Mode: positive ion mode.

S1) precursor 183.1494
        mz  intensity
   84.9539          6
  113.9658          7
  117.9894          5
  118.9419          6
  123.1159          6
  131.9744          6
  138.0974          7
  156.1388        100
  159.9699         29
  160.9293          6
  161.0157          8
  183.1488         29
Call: Ion C10H19N2O+, likely [M+H]+ of C10H18N2O; structure open. A better scan would help confirm this. Retention 5.0 min.
Fragment ions: 156.1388 = C9H18NO+ (loss of HCN); 183.1488 = C10H19N2O+ precursor

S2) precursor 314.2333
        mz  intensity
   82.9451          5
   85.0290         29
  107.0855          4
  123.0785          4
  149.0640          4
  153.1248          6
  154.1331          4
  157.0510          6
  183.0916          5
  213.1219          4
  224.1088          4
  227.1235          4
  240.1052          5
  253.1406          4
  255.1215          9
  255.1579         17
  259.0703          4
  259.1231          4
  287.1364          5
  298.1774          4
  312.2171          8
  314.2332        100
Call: Ion formula probably C17H32NO4+. Retention 5.0 min.

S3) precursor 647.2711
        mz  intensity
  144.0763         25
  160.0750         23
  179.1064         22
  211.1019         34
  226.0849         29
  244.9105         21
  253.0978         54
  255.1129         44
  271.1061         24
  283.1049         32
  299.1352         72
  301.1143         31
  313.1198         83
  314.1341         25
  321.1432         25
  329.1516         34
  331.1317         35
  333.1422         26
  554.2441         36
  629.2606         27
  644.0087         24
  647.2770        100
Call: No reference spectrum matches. Ranked ion formulas (unconfirmed): C33H34F3N8O3+ (96% of fragment height); C26H43N6O11S+ (96% of fragment height). Top candidate: [M+H]+ of C33H33F3N8O3. If C33H34F3N8O3+: peaks explained: 629.2606 C33H32F3N8O2+, 179.1064 C11H15O2+, 144.0763 C5H10N3O2+. Neutral losses: H2O to 629.2606. Retention 5.0 min.

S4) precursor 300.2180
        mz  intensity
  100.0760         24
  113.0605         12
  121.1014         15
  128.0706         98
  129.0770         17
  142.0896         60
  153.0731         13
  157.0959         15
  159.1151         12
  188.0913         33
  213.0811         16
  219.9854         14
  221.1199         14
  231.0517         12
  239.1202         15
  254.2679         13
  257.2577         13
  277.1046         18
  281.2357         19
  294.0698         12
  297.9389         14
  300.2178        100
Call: Ion formula probably C16H30NO4+. A better scan would help confirm this. Much of the strong signal is not assigned to this ion. Retention 5.0 min.

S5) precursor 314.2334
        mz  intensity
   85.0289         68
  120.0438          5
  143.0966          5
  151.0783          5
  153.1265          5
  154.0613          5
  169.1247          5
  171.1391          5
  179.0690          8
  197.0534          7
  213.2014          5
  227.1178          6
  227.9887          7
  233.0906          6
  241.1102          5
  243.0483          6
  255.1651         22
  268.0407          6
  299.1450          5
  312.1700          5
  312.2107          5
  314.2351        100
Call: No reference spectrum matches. No formula scored well. Small ions: 85.0289 C4H5O2+. Retention 5.0 min.

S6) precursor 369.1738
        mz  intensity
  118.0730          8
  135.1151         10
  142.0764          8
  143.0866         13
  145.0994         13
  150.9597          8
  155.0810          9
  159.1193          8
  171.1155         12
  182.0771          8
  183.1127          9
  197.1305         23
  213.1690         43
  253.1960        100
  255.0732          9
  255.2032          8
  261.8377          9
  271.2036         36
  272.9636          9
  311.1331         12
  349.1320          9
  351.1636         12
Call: Ion formula probably C19H29O5S+. Retention 5.1 min.

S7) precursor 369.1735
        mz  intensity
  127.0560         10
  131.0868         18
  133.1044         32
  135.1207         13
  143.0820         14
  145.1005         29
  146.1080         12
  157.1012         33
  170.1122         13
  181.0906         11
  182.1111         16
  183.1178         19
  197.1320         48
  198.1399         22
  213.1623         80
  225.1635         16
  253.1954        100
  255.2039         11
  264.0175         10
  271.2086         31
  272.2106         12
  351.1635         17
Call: Ion formula C19H29O5S+; adduct and structure open. Retention 5.1 min.

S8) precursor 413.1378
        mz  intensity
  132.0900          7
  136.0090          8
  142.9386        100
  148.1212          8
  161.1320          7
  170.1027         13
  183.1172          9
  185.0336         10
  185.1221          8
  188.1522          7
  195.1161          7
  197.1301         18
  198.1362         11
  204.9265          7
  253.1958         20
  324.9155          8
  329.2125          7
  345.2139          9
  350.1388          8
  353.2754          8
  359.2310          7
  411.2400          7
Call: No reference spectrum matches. No formula scored well. Small ions: 161.1320 C12H17+. Retention 5.1 min.

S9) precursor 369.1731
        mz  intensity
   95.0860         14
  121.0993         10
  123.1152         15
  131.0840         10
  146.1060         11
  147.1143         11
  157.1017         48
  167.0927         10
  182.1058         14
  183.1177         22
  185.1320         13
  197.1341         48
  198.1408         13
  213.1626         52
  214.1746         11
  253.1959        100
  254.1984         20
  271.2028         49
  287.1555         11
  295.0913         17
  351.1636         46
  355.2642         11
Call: [M+H]+ of C19H28O5S; best candidate, uncertain: dehydroepiandrosterone sulfate, CC12CCC3C(CC=C4CC(OS(=O)(=O)O)CCC43C)C1CCC2=O. Retention 5.1 min.

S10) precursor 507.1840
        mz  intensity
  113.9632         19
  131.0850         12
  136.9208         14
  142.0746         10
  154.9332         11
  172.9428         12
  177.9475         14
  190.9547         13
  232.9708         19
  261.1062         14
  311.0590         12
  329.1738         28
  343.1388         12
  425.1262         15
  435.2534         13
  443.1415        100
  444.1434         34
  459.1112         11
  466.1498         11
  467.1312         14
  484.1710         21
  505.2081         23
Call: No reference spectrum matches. No formula scored well. Small ions: 131.0850 C10H11+. Retention 5.1 min.

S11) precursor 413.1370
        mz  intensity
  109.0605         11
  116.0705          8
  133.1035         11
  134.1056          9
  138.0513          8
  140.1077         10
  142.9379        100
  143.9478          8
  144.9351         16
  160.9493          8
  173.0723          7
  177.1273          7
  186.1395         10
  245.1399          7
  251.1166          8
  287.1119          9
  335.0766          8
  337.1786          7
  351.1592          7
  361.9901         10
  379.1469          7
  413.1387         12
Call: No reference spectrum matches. No formula scored well. Small ions: 140.1077 C8H14NO+, 116.0705 C5H10NO2+. Retention 5.1 min.

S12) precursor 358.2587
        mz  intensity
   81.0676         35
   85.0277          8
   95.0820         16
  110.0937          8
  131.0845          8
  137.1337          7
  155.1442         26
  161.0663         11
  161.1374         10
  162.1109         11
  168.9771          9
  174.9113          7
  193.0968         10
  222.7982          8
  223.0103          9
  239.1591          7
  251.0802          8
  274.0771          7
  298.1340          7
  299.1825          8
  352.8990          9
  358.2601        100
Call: Ion formula probably C19H36NO5+. A better scan would help confirm this. Retention 5.1 min.

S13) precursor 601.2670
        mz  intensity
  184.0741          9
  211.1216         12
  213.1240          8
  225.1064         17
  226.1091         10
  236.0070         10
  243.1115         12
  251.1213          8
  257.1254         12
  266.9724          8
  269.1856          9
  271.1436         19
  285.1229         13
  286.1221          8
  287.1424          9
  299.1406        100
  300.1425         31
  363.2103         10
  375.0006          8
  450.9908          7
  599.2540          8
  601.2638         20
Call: Ion C33H37N4O7+, likely [M+H]+ of C33H36N4O7; structure open. Likely class: Tetrapyrroles and derivatives. A better scan would help confirm this. Retention 5.1 min.
Fragment ions: 213.1240 = C10H17N2O3+; 257.1254 = C10H17N4O4+; 269.1856 = C14H25N2O3+; 271.1436 = C16H19N2O2+; 285.1229 = C16H17N2O3+; 286.1221 = C20H16NO+; 287.1424 = C21H19O+; 299.1406 = C17H19N2O3+; 363.2103 = C28H27+; 601.2638 = C33H37N4O7+ precursor
Chance of each structure for C33H36N4O7 [M+H]+: C=CC1=C(C)C(=Cc2[nH]c(Cc3[nH]c(C=C4NC(=O)C(C)=C4C=C)c(C)c3CCC(=O)O)c(CCC(=O)O)c2C)[NH+]([O-])C1=O, p=7%; C=CC1=C(C)C(=Cc2[nH]c(Cc3[nH]c(C=C4NC(=O)C(C)=C4C4CO4)c(C)c3CCC(=O)O)c(CCC(=O)O)c2C)NC1=O (in silico), p=4%; none of these, p=89%

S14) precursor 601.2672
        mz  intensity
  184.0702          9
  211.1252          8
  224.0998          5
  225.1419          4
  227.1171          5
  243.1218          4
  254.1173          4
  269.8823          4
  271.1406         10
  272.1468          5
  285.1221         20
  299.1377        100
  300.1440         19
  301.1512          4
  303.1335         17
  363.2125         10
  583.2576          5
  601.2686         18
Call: Ion C33H37N4O7+, likely [M+H]+ of C33H36N4O7; structure open. Likely class: Tetrapyrroles and derivatives. A better scan would help confirm this. Retention 5.2 min.
Fragment ions: 227.1171 = C14H15N2O+; 254.1173 = C16H16NO2+; 271.1406 = C11H19N4O4+; 285.1221 = C13H19NO6+•; 299.1377 = C14H21NO6+•; 301.1512 = C12H21N4O5+; 303.1335 = C16H19N2O4+; 583.2576 = C33H35N4O6+ (loss of H2O); 601.2686 = C33H37N4O7+ precursor
Chance of each structure for C33H36N4O7 [M+H]+: C=CC1=C(C)C(=Cc2[nH]c(Cc3[nH]c(C=C4NC(=O)C(C)=C4C=C)c(C)c3CCC(=O)O)c(CCC(=O)O)c2C)[NH+]([O-])C1=O, p=7%; C=CC1=C(C)C(=Cc2[nH]c(Cc3[nH]c(C=C4NC(=O)C(C)=C4C4CO4)c(C)c3CCC(=O)O)c(CCC(=O)O)c2C)NC1=O (in silico), p=4%; none of these, p=89%

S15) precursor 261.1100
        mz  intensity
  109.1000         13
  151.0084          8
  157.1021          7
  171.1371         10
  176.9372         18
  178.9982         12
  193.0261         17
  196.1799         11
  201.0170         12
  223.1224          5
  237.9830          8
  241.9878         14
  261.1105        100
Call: Ion formula probably C13H18NaO4+. A better scan would help confirm this. Retention 5.2 min.

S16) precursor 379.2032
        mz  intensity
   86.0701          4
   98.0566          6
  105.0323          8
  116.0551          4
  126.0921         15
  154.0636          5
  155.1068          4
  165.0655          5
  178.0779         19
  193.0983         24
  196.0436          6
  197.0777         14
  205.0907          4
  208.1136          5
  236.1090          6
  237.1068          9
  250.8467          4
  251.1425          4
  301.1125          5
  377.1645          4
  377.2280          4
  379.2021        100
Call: Ion formula C23H27N2O3+; adduct and structure open. A better scan would help confirm this. Retention 5.2 min.

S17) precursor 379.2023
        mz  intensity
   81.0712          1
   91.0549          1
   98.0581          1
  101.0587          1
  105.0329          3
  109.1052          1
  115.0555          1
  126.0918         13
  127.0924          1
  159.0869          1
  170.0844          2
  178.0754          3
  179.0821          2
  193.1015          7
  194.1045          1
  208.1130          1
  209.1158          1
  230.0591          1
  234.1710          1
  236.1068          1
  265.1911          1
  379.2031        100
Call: Ion C23H27N2O3+, likely [M+H]+ of C23H26N2O3; structure open. Likely class: Tetrahydroisoquinolines. Retention 5.2 min.
Fragment ions: 91.0549 = C7H7+; 105.0329 = C7H5O+; 126.0918 = C7H12NO+; 170.0844 = C11H10N2+•; 179.0821 = C9H11N2O2+; 193.1015 = C15H13+; 208.1130 = C15H14N+; 236.1068 = C16H14NO+; 379.2031 = C23H27N2O3+ precursor
Chance of each structure for C23H26N2O3 [M+H]+: O=C(OC1C[N+]2([O-])CCC1CC2)N1CCc2ccccc2C1c1ccccc1, p=30%; O=C(OC1CN2CCC1C(O)C2)N1CCc2ccccc2C1c1ccccc1 (in silico), p=10%; none of these, p=60%

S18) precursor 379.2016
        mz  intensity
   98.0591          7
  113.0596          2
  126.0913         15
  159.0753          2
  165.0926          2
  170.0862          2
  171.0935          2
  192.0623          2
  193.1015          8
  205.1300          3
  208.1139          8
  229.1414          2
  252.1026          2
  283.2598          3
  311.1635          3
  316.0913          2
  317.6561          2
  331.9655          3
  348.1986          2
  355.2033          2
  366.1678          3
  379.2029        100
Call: Ion formula probably C23H27N2O3+. Retention 5.2 min.

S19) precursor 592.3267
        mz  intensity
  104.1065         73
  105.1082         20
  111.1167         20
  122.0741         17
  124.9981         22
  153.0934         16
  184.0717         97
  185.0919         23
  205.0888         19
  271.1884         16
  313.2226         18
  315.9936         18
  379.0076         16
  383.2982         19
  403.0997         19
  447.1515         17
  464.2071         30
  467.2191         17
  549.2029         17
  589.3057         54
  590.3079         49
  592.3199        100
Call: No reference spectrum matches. No formula scored well. Small ions: 111.1167 C8H15+, 104.1065 C5H14NO+. Often a marker: 104.1065 (choline); isomers are possible. Retention 5.2 min.

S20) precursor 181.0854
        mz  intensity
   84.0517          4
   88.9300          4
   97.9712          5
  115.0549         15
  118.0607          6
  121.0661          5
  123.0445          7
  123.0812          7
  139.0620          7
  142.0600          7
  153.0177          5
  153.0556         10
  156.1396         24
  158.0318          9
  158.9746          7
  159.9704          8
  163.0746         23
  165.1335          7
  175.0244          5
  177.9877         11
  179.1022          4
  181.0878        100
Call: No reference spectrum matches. No formula scored well. Neutral losses: H2O to 163.0746. Small ions: 123.0812 C8H11O+, 123.0445 C7H7O2+, 115.0549 C9H7+. Retention 5.3 min.

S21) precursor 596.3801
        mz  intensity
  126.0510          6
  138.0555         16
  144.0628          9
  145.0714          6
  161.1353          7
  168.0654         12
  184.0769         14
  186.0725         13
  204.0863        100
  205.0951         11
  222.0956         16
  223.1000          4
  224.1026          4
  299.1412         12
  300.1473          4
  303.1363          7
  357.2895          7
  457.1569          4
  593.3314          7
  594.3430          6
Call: Ion C32H54NO9+, likely [M+H]+ of C32H53NO9; structure open. Likely class: Steroids and steroid derivatives. Retention 5.3 min.
Fragment ions: 138.0555 = C7H8NO2+; 168.0654 = C8H10NO3+; 204.0863 = C8H14NO5+
Chance of each structure for C32H53NO9 [M+H]+: CC(=O)NC1C(OC2CCC3(C)C(C2)CC(O)C2C3CCC3(C)C(C(C)CCC(=O)O)CCC23)OC(CO)C(O)C1O, p=30%; CC(=O)NC1C(OC2CCC3(C)C(CCC4C3CC(O)C3(C)C(C(C)CCC(=O)O)CCC43)C2)OC(CO)C(O)C1O, p=9%; CC(=O)NC1C(OC2CCC3(C)C(C2)C(O)CC2C4CCC(C(C)CCC(=O)O)C4(C)CCC23)OC(CO)C(O)C1O, p=8%; CC(=O)NC1C(OC2CC3C4CCC(C(C)CCC(=O)O)C4(C)CCC3C3(C)CCC(O)CC23)OC(CO)C(O)C1O, p=5%; CC(=O)NC1C(OC2CC3CC(O)CCC3(C)C3CCC4(C)C(C(C)CCC(=O)O)CCC4C23)OC(CO)C(O)C1O, p=5%; none of these, p=43%

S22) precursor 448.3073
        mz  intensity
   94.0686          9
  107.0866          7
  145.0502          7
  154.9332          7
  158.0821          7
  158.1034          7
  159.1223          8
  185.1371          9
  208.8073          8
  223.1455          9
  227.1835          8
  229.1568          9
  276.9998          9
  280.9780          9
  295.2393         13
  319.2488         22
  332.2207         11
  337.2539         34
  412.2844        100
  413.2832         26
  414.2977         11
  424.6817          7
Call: Ion C26H42NO5+, likely [M+H]+ of C26H41NO5; structure open. Likely class: Steroids and steroid derivatives. Retention 5.3 min.
Fragment ions: 107.0866 = C8H11+; 145.0502 = C6H9O4+; 158.0821 = C7H12NO3+; 319.2488 = C17H35O5+; 337.2539 = C24H33O+; 412.2844 = C26H38NO3+ (loss of 2 H2O)

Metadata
Organism: Homo sapiens
Instrument: maXis 4G
Preparation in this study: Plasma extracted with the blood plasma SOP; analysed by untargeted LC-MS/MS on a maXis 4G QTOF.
Clinical group: healthy
Material: blood plasma
Project: Nobel twin study blood plasma
